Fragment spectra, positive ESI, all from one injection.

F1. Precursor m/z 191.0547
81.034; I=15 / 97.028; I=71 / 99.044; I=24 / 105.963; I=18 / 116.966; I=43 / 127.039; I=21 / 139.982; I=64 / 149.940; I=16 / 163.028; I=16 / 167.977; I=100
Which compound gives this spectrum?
Ion formula C7H11O6+; adduct and structure open. Much of the strong signal is not assigned to this ion. It comes off at 0.2 min.

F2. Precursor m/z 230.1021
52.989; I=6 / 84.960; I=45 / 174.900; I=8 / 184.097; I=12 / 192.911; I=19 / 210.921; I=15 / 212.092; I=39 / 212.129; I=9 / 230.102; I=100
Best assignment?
Tentative composition C10H16NO5+. This scan alone may not settle the call. It comes off at 0.2 min.

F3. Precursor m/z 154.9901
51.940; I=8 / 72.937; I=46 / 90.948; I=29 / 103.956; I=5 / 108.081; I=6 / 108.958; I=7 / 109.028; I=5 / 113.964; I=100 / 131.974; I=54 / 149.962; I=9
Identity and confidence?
Reads as inorganic or metal-containing ion. It comes off at 0.2 min.

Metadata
Source given for the study: environmental samples
Instrument: Q Exactive
Preparation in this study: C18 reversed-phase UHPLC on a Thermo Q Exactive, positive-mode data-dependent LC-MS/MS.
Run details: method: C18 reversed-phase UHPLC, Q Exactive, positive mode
Dataset: EMP 500 Metabolomics
